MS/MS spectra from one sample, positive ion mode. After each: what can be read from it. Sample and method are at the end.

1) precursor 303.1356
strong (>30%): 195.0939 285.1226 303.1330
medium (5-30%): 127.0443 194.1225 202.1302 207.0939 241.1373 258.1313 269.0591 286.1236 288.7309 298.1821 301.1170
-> Tentative composition C16H19N2O4+. This scan alone may not settle the call. RT = 208 s

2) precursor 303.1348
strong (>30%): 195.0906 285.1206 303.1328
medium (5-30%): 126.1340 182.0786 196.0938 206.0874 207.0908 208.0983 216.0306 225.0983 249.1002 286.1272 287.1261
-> Likely formula C16H18N2O4 ([M+H]+, ion C16H19N2O4+). This scan alone may not settle the call. RT = 205 s

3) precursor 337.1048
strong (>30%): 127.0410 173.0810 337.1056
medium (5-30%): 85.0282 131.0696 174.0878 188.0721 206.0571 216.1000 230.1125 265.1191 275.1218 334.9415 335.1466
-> Low-mass fragments fit 85.0282 C4H5O2+. Formula: undetermined. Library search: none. RT = 203 s

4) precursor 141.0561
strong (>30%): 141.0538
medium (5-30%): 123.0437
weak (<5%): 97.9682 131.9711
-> Tentative composition C7H9O3+. This scan alone may not settle the call. RT = 205 s

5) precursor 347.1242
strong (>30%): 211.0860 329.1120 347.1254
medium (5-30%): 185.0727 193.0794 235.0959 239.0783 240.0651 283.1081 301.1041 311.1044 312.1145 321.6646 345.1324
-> Precursor loses H2O to 329.1120, 2 H2O to 311.1044, CH2O2 + H2O to 283.1081, C6H10O5 to 185.0727. Fragments: 329.1120 C17H17N2O5+, 311.1044 C17H15N2O4+, 283.1081 C16H15N2O3+, 211.0860 C13H11N2O+. Likely formula C17H18N2O6 ([M+H]+, ion C17H19N2O6+). RT = 210 s.
Possible structures for C17H18N2O6 [M+H]+ (probability): Nifedipine, COC(=O)C1=C(C)NC(C)=C(C(=O)OC)C1c1ccccc1[N+](=O)[O-] (0.26) | CCOc1c(C)cc(-c2c(C(=O)O)c(N)[nH]c(=O)c2C(=O)O)cc1C (0.03) | something else (0.71)

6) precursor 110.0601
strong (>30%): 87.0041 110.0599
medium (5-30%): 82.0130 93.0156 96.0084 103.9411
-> Ion formula C6H8NO+; adduct and structure open. RT = 204 s

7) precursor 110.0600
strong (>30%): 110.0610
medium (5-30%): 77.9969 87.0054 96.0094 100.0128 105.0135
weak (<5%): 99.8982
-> Ion formula C6H8NO+; adduct and structure open. This scan alone may not settle the call. RT = 204 s

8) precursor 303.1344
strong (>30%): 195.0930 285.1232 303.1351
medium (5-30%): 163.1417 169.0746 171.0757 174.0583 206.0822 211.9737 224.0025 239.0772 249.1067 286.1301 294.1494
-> Precursor loses H2O to 285.1232. Fragments: 285.1232 C16H17N2O3+, 206.0822 C11H12NO3+, 195.0930 C13H11N2+, 171.0757 C7H11N2O3+. Likely formula C16H18N2O4 ([M+H]+, ion C16H19N2O4+). RT = 210 s

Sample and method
Species: Mus musculus
Acquired on: Bruker impact HD (Q-TOF)
This injection: time: embryonic day 17.5; material: maternal liver
Project: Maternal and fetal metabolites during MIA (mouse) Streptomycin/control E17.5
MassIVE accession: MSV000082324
